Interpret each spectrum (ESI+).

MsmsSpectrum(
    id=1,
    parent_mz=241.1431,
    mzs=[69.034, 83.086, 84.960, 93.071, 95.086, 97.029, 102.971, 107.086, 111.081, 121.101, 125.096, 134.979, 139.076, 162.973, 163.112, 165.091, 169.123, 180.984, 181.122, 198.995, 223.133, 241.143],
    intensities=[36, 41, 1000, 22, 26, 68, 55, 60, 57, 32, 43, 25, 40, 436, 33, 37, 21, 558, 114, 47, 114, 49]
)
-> Losses from the precursor: H2O to 223.133, C2H4O2 to 181.122. By mass alone: 107.086 C8H11+, 97.029 C5H5O2+. Elutes at 106 s.

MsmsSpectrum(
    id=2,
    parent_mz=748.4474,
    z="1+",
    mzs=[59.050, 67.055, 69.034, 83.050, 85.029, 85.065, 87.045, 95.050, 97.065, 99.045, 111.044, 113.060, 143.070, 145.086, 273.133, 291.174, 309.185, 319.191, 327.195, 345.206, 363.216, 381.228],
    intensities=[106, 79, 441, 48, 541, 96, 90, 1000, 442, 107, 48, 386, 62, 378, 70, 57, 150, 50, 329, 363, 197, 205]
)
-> Best ion formula, uncertain: C37H66NO14+. Elutes at 117 s.
Peaks: 59.050: C3H7O+ | 67.055: C5H7+ | 69.034: C4H5O+ | 83.050: C5H7O+ | 85.029: C4H5O2+ | 85.065: C5H9O+ | 87.045: C4H7O2+ | 95.050: C6H7O+ | 97.065: C6H9O+ | 99.045: C5H7O2+ | 111.044: C6H7O2+ | 113.060: C6H9O2+ | 143.070: C7H11O3+ | 145.086: C7H13O3+ | 273.133: C13H21O6+ | 309.185: C21H25O2+ | 319.191: C19H27O4+ | 327.195: C21H27O3+ | 345.206: C21H29O4+ | 381.228: C21H33O6+

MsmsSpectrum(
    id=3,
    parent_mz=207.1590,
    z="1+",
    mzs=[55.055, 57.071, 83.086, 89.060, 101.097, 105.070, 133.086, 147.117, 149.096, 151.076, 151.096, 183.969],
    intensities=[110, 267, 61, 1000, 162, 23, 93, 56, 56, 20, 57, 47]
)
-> Likely Triethylene glycol monobutyl ether, CCCCOCCOCCOCCO (C10H22O4, [M+H]+). Class: Organooxygen compounds. Elutes at 119 s.
Peaks: 55.055: C4H7+ | 57.071: C4H9+ | 83.086: C6H11+ | 89.060: C4H9O2+ | 101.097: C6H13O+ | 151.096: C6H15O4+ (C4H8 lost)
Candidates for C10H22O4 [M+H]+, with the chance of each: Triethylene glycol monobutyl ether, CCCCOCCOCCOCCO: 0.90 | none of these: 0.10

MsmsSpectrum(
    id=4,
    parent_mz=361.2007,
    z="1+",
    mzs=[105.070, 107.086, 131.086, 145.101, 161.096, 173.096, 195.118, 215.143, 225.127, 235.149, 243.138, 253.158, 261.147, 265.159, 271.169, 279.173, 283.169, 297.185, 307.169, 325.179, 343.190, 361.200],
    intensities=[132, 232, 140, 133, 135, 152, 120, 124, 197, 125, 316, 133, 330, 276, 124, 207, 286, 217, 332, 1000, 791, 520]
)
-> Composition C21H29O5+; not identified further. Elutes at 122 s.

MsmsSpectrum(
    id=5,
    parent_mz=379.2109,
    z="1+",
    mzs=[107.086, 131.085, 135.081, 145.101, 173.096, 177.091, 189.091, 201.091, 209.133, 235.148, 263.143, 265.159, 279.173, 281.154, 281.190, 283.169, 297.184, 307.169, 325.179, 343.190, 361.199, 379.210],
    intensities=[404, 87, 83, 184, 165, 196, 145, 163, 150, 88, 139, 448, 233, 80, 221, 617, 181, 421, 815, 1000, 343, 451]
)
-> Composition C21H31O6+; not identified further. Elutes at 122 s.

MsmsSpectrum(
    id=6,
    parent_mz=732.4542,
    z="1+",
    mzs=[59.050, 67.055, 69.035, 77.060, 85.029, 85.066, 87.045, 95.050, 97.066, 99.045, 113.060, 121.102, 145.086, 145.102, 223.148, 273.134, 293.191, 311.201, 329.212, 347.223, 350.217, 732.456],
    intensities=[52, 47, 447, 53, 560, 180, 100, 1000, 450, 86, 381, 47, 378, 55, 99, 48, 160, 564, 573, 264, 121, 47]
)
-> Best ion formula, uncertain: C37H66NO13+. Elutes at 126 s.
Peaks: 59.050: C3H7O+ | 67.055: C5H7+ | 69.035: C4H5O+ | 77.060: C3H9O2+ | 85.029: C4H5O2+ | 85.066: C5H9O+ | 87.045: C4H7O2+ | 95.050: C6H7O+ | 97.066: C6H9O+ | 99.045: C5H7O2+ | 113.060: C6H9O2+ | 145.086: C7H13O3+ | 145.102: C11H13+ | 223.148: C17H19+ | 273.134: C13H21O6+ | 293.191: C21H25O+ | 311.201: C21H27O2+ | 329.212: C21H29O3+ | 347.223: C21H31O4+ | 350.217: C16H32NO7+ | 732.456: precursor

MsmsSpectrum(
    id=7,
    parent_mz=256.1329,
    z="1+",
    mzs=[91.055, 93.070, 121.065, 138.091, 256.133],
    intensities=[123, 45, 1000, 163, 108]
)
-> Tentatively N-[2-(4-hydroxyphenyl)ethyl]-2-phenylacetamide, O=C(Cc1ccccc1)NCCc1ccc(O)cc1 (C16H17NO2, [M+H]+). Elutes at 136 s.
Peaks: 91.055: C7H7+ | 93.070: C7H9+ | 121.065: C8H9O+ | 138.091: C8H12NO+ | 256.133: precursor
Candidates for C16H17NO2 [M+H]+, with the chance of each: N-[2-(4-hydroxyphenyl)ethyl]-2-phenylacetamide, O=C(Cc1ccccc1)NCCc1ccc(O)cc1: 0.68 | none of these: 0.32

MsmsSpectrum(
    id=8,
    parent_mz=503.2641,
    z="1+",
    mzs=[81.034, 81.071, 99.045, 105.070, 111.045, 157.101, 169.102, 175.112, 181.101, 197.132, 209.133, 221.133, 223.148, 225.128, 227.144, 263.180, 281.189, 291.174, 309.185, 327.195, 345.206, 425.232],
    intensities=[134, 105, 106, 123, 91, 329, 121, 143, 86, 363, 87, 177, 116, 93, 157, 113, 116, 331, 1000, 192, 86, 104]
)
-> Best ion formula, uncertain: C28H39O8+. Elutes at 153 s.
Peaks: 81.034: C5H5O+ | 81.071: C6H9+ | 99.045: C5H7O2+ | 105.070: C8H9+ | 111.045: C6H7O2+ | 157.101: C12H13+ | 169.102: C13H13+ | 175.112: C12H15O+ | 181.101: C14H13+ | 197.132: C15H17+ | 209.133: C16H17+ | 221.133: C17H17+ | 223.148: C17H19+ | 225.128: C16H17O+ | 227.144: C16H19O+ | 263.180: C20H23+ | 291.174: C21H23O+ | 309.185: C21H25O2+ | 327.195: C21H27O3+ | 345.206: C21H29O4+ | 425.232: C26H33O5+ (C2H6O3 lost)

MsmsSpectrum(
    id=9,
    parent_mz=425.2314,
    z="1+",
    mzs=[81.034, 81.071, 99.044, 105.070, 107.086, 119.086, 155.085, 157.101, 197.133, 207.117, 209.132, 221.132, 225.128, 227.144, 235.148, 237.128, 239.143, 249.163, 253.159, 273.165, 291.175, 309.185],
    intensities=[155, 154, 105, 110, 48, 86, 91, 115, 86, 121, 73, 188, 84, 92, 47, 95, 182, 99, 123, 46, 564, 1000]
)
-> Ranked ion formulas (unconfirmed): C26H33O5+ 0.36. By mass alone: 157.101 C12H13+, 119.086 C9H11+, 105.070 C8H9+, 99.044 C5H7O2+, 81.071 C6H9+, 81.034 C5H5O+. Elutes at 154 s.

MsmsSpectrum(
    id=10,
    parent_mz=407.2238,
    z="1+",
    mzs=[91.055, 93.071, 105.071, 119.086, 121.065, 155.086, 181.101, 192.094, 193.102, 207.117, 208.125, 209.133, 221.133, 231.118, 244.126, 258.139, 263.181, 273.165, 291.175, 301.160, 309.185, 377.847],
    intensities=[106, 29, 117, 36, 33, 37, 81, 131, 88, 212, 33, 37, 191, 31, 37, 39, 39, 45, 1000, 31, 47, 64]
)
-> Ranked ion formulas (unconfirmed): C24H28FN4O+ 0.57; C26H31O4+ 0.43. If right, neutral C24H27FN4O, [M+H]+. Under C24H28FN4O+: peaks explained: 291.175 C21H23O+, 221.133 C17H17+, 207.117 C16H15+, 192.094 C10H11FN3+, 181.101 C14H13+. Elutes at 155 s.

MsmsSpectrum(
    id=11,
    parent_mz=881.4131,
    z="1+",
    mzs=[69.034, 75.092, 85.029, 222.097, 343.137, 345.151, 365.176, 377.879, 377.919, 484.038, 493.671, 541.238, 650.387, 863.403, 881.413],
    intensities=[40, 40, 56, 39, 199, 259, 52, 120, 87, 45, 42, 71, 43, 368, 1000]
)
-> Losses from the precursor: H2O to 863.403. By mass alone: 85.029 C4H5O2+, 75.092 C3H11N2+, 69.034 C4H5O+. Elutes at 158 s.

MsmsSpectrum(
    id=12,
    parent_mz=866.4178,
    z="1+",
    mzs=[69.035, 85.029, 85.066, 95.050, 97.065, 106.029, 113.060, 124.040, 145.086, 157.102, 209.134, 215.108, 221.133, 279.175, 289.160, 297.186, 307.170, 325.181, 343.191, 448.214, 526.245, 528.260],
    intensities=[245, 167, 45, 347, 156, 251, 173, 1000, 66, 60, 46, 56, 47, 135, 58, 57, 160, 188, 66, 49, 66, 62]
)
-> Best ion formula, uncertain: C43H64NO17+. Elutes at 160 s.
Peaks: 69.035: C4H5O+ | 85.029: C4H5O2+ | 85.066: C5H9O+ | 95.050: C6H7O+ | 97.065: C6H9O+ | 113.060: C6H9O2+ | 145.086: C7H13O3+ | 157.102: C12H13+ | 209.134: C16H17+ | 215.108: C14H15O2+ | 221.133: C17H17+ | 279.175: C20H23O+ | 289.160: C21H21O+ | 297.186: C20H25O2+ | 307.170: C21H23O2+ | 325.181: C21H25O3+ | 343.191: C21H27O4+ | 448.214: C27H30NO5+ | 526.245: C29H36NO8+ | 528.260: C29H38NO8+

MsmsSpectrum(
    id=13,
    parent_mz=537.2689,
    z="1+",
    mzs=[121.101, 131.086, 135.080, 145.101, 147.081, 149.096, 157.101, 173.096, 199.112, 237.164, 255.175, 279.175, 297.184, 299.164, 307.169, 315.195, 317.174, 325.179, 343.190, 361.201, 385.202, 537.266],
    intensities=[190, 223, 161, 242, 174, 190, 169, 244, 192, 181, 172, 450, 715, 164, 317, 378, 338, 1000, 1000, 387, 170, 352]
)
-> Likely formula C28H40O10 ([M+H]+, ion C28H41O10+). Elutes at 162 s.
Peaks: 131.086: C10H11+ | 135.080: C9H11O+ | 145.101: C11H13+ | 147.081: C10H11O+ | 149.096: C10H13O+ | 157.101: C12H13+ | 173.096: C12H13O+ | 199.112: C14H15O+ | 237.164: C18H21+ | 255.175: C18H23O+ | 279.175: C20H23O+ | 299.164: C19H23O3+ | 343.190: C21H27O4+ | 361.201: C21H29O5+ | 385.202: C23H29O5+ | 537.266: precursor

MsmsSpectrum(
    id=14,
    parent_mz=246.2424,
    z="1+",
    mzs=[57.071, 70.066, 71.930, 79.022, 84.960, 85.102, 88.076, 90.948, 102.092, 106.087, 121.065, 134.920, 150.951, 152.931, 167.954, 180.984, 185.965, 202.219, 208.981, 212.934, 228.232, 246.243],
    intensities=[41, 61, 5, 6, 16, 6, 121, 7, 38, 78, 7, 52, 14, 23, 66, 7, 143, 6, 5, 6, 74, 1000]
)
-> Likely formula C14H31NO2 ([M+H]+, ion C14H32NO2+). Elutes at 167 s.
Peaks: 57.071: C4H9+ | 70.066: C4H8N+ | 85.102: C6H13+ | 88.076: C4H10NO+ | 102.092: C5H12NO+ | 106.087: C4H12NO2+ | 228.232: C14H30NO+ (H2O lost) | 246.243: precursor
Candidates, with the chance of each: 2-[decyl(2-hydroxyethyl)amino]ethanol, CCCCCCCCCCN(CCO)CCO as [M+H]+: 0.29 | Myristic acid, CCCCCCCCCCCCCC(=O)O as [M+NH4]+: 0.27 | none of these: 0.44

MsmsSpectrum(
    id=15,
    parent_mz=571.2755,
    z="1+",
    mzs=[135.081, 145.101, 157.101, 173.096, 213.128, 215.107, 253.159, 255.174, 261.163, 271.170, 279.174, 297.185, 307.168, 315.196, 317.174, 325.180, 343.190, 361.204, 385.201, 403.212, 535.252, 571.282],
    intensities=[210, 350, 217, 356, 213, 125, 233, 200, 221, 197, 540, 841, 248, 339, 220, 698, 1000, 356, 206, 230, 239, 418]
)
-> Best ion formula, uncertain: C28H43O12+. Elutes at 170 s.
Peaks: 135.081: C9H11O+ | 145.101: C11H13+ | 157.101: C12H13+ | 173.096: C12H13O+ | 213.128: C15H17O+ | 215.107: C14H15O2+ | 253.159: C18H21O+ | 271.170: C18H23O2+ | 297.185: C20H25O2+ | 315.196: C20H27O3+ | 343.190: C21H27O4+ | 361.204: C21H29O5+ | 403.212: C23H31O6+ | 571.282: precursor

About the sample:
Species: Marsdenia verrucosa
Acquired on: Q Exactive
Preparation in this study: Leaves extracted with 100% ethyl acetate, C18 solid phase extraction, reverse phase C18 LC-MS on Q Exactive, positive electrospray ionization.
Sample metadata: material: leaves; method: Q Exactive, reverse phase C18, ESI positive; extract: ethyl acetate (100%)
Data set: sdiv ecometabolomics toydataset
